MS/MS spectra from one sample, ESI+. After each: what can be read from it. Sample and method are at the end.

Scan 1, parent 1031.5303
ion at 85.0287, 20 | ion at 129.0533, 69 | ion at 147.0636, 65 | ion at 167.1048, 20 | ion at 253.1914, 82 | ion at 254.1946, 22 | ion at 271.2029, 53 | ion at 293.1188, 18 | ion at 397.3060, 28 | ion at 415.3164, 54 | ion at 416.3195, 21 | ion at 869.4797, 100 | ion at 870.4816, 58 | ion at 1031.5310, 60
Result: Losses from the precursor: C6H10O5 to 869.4797. Low-mass fragments fit 85.0287 C4H5O2+. tR 248 s.

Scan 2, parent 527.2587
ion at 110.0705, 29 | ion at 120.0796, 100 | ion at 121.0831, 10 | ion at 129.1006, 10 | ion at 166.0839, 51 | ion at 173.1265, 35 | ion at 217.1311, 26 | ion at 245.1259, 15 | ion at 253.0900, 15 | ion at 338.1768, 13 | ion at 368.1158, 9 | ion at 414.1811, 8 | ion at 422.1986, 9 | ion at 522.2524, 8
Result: Low-mass fragments fit 110.0705 C5H8N3+. tR 250 s.

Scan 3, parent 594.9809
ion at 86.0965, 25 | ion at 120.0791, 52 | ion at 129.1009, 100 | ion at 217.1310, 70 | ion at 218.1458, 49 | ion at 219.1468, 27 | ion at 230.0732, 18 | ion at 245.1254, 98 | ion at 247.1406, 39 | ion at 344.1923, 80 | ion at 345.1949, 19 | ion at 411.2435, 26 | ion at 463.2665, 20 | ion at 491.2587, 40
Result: Low-mass fragments fit 86.0965 C5H12N+. tR 250 s.

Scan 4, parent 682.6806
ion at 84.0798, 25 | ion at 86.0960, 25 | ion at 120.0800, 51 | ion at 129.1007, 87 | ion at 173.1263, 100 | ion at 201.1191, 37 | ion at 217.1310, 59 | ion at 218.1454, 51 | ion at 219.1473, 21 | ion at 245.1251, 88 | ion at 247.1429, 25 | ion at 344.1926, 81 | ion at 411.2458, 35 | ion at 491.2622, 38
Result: Low-mass fragments fit 86.0960 C5H12N+. tR 250 s.

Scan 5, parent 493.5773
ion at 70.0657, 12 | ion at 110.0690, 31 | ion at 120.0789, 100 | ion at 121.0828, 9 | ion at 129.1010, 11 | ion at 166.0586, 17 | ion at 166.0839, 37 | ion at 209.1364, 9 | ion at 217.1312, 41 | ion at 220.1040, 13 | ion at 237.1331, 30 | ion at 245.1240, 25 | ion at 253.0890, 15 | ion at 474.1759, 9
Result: Low-mass fragments fit 70.0657 C4H8N+. tR 252 s.

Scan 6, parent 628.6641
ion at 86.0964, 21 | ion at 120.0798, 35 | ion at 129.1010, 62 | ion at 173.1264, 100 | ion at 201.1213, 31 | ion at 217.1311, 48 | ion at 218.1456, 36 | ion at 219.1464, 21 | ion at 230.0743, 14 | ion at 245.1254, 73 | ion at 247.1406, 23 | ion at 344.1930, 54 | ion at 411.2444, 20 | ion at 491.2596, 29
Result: Low-mass fragments fit 86.0964 C5H12N+. tR 253 s.

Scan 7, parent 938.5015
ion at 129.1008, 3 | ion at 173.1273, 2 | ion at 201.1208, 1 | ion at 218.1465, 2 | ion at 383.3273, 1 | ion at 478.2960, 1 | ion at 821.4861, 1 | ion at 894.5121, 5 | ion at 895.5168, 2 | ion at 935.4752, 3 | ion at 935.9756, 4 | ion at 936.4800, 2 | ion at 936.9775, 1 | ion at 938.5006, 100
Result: Losses from the precursor: CO2 to 894.5121. tR 253 s.

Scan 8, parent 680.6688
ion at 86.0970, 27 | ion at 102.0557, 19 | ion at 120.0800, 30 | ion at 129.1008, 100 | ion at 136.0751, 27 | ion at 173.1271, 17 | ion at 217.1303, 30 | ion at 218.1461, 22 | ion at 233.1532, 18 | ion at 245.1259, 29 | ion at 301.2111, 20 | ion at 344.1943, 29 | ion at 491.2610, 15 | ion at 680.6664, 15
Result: Low-mass fragments fit 102.0557 C4H8NO2+, 86.0970 C5H12N+. tR 254 s.

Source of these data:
Organism: Solanum tuberosum
Acquired on: maXis
Preparation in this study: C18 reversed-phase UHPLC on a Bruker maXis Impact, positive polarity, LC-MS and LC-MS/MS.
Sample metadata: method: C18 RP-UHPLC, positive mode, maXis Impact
Dataset: Food potato 2018
Keywords: Food, potato
